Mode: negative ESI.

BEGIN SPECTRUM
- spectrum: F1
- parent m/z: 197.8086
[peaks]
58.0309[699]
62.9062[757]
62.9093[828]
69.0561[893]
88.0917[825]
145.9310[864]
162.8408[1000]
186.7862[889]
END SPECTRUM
Reads as inorganic or metal-containing ion. Confidence 0.65. It comes off at 37 s. Energy setting: 53.

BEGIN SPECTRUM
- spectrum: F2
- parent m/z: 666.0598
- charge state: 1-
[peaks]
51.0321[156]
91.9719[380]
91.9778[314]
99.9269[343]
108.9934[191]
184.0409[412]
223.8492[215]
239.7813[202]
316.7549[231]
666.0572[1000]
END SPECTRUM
Reads as inorganic or metal-containing ion. Confidence 0.65. It comes off at 41 s. Energy setting: 53.

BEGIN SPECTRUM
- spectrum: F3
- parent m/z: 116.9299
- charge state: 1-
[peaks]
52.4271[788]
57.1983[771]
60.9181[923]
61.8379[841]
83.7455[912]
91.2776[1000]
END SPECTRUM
Reads as inorganic or metal-containing ion. A better scan would help confirm this. Confidence 0.75. It comes off at 23 s. Energy setting: 53.

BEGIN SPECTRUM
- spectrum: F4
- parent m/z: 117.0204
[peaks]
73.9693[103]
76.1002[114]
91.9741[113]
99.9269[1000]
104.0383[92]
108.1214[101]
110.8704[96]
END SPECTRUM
Reads as inorganic or metal-containing ion. Confidence 0.65. The spectrum may be mixed. It comes off at 44 s. Energy setting: 53.

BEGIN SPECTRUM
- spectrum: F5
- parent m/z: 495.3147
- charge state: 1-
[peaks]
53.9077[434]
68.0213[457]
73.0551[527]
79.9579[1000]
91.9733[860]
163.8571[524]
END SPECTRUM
Composition C28H47O5S-; not identified further. A better scan would help confirm this. Much of the strong signal is not assigned to this ion. It comes off at 48 s. Energy setting: 53.

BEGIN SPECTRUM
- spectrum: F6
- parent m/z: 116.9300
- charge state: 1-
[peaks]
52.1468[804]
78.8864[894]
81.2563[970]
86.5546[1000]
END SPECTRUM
Reads as inorganic or metal-containing ion. A better scan would help confirm this. Confidence 0.78. It comes off at 34 s. Energy setting: 53.

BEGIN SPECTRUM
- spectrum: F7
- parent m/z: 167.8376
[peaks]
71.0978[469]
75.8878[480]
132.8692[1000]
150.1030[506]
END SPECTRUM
Reads as inorganic or metal-containing ion. A better scan would help confirm this. Confidence 0.78. It comes off at 17 s. Energy setting: 53.

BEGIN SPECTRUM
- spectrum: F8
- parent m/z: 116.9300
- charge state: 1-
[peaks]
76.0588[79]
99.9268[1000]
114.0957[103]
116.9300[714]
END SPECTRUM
Reads as inorganic or metal-containing ion. A better scan would help confirm this. Confidence 0.78. It comes off at 31 s. Energy setting: 53.

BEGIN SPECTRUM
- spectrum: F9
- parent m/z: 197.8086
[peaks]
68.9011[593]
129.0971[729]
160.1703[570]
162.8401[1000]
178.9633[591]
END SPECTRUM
Reads as inorganic or metal-containing ion. Confidence 0.65. It comes off at 12 s. Energy setting: 53.

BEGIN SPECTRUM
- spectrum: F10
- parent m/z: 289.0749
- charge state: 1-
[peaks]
91.9725[173]
91.9779[154]
112.1525[80]
126.9168[88]
165.1293[1000] C11H17O-
209.1185[239] C12H17O3-
268.9506[86]
289.0748[234] C12H17O6S- precursor
END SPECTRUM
Tentative composition C12H17O6S-. A better scan would help confirm this. Confidence 0.76. It comes off at 41 s. Energy setting: 53.

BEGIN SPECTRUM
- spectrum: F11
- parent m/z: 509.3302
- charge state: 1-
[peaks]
79.9578[1000]
80.9655[77] HO3S-
163.0776[124] C10H11O2-
509.3312[278] C29H49O5S- precursor
END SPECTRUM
Ion C29H49O5S-, likely [M-H]- of C29H50O5S; structure open. Confidence 0.87. It comes off at 45 s. Energy setting: 53.
Candidates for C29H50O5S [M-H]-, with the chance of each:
  Cc1c(C)c2c(c(C)c1OS(=O)(=O)O)CCC(C)(CCCC(C)CCCC(C)CCCC(C)C)O2 (in silico), p=21%
  other, p=79%

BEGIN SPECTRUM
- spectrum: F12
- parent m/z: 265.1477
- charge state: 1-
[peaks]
54.9056[257]
69.0721[287] C5H9-
82.0789[349]
96.9610[1000] HO4S-
130.8362[346]
265.1470[487] C12H25O4S- precursor
END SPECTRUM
Tentative composition C12H25O4S-. Confidence 0.52. It comes off at 23 s. Energy setting: 53.
Candidates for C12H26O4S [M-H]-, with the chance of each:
  Dodecyl sulfate, CCCCCCCCCCCCOS(=O)(=O)O, p=30%
  other, p=70%

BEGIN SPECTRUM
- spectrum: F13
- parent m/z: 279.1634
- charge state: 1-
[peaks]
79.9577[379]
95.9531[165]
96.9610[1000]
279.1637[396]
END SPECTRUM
Likely calcium adduct ion: CaC15H27O2-. Confidence 0.83. It comes off at 48 s. Energy setting: 53.

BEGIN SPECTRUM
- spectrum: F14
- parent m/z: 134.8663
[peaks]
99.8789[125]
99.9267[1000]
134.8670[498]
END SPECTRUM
Reads as inorganic or metal-containing ion. A better scan would help confirm this. Confidence 0.78. The spectrum may be mixed. It comes off at 12 s. Energy setting: 53.

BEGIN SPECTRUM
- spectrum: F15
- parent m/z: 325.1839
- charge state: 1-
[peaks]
55.0038[301]
79.9579[511]
107.9854[365]
112.0167[303] C5H4O3-•
119.0515[442] C8H7O-
121.8770[317]
183.0123[887] C8H7O3S-
192.1118[302]
194.8421[349]
325.1852[1000] C18H29O3S- precursor
END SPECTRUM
Ion C18H29O3S-, likely [M-H]- of C18H30O3S; structure open. Confidence 0.72. It comes off at 20 s. Energy setting: 53.
Candidates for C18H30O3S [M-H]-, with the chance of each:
  4-dodecan-3-ylbenzenesulfonic acid, CCCCCCCCCC(CC)c1ccc(S(=O)(=O)O)cc1, p=17%
  4-dodecan-4-ylbenzenesulfonic acid, CCCCCCCCC(CCC)c1ccc(S(=O)(=O)O)cc1, p=7%
  4-dodecan-6-ylbenzenesulfonic acid, CCCCCCC(CCCCC)c1ccc(S(=O)(=O)O)cc1, p=6%
  other, p=70%

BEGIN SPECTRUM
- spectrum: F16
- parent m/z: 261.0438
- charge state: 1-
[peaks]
69.0347[104] C4H5O-
91.9724[53]
91.9777[30]
93.0354[33]
121.8547[25]
137.0985[1000] C9H13O-
181.0880[448] C10H13O3-
261.0440[203] C10H13O6S- precursor
END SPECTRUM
Tentative composition C10H13O6S-. Confidence 0.71. It comes off at 45 s. Energy setting: 53.

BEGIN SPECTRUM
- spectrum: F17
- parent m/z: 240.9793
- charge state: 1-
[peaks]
73.0086[51]
121.0109[157] C4H3F2O2-
141.0170[44]
161.0231[1000] C7H4F3O-
240.9793[317] C7H4F3O4S- precursor
END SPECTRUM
Ion C7H4F3O4S-, likely [M-H]- of C7H5F3O4S; structure open. Likely class: Organic sulfuric acids and derivatives. Confidence 0.72. It comes off at 48 s. Energy setting: 53.

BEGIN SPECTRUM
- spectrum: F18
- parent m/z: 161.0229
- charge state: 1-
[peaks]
60.0093[20]
73.0086[218]
91.9761[34]
93.0157[31]
109.9044[26]
121.0106[148]
141.0163[30] C7H3F2O-
161.0231[1000] C7H4F3O- precursor
END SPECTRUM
Ion C7H4F3O-, likely [M-H]- of C7H5F3O; structure open. Confidence 0.90. It comes off at 48 s. Energy setting: 53.
Candidates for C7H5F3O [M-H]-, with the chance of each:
  4-Trifluoromethylphenol, Oc1ccc(C(F)(F)F)cc1, p=32%
  3-(Trifluoromethyl)phenol, Oc1cccc(C(F)(F)F)c1, p=14%
  2-(trifluoromethyl)phenol, Oc1ccccc1C(F)(F)F, p=11%
  other, p=43%

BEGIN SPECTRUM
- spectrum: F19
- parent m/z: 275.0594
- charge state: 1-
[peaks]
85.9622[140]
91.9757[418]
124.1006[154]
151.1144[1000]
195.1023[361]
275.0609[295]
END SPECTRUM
Tentative composition C11H15O6S-. A better scan would help confirm this. Much of the strong signal is not assigned to this ion. It comes off at 45 s. Energy setting: 53.

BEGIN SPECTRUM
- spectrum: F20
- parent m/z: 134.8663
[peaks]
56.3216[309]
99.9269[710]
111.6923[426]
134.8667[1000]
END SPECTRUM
Reads as inorganic or metal-containing ion. A better scan would help confirm this. Confidence 0.78. The spectrum may be mixed. It comes off at 37 s. Energy setting: 53.

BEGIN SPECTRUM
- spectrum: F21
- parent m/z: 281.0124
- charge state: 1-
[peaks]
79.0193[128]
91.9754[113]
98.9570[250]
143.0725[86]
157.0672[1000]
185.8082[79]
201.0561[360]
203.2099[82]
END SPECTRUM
Mass differences fit SO3 to 201.0561. It comes off at 48 s. Energy setting: 53.

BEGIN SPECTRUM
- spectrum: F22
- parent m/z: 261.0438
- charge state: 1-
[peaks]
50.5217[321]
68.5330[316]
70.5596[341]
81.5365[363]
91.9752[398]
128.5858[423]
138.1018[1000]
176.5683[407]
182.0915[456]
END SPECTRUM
Tentative composition C10H13O6S-. A better scan would help confirm this. Much of the strong signal is not assigned to this ion. It comes off at 45 s. Energy setting: 53.

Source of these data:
Organism: Rattus norvegicus
Instrument: Thermo Q Exactive Orbitrap
Sample: treatment: fluoxetine; time: 3 weeks treatment; health: control (group housed); material: serum; dose: 15 mg/kg/day; group: Control
Title: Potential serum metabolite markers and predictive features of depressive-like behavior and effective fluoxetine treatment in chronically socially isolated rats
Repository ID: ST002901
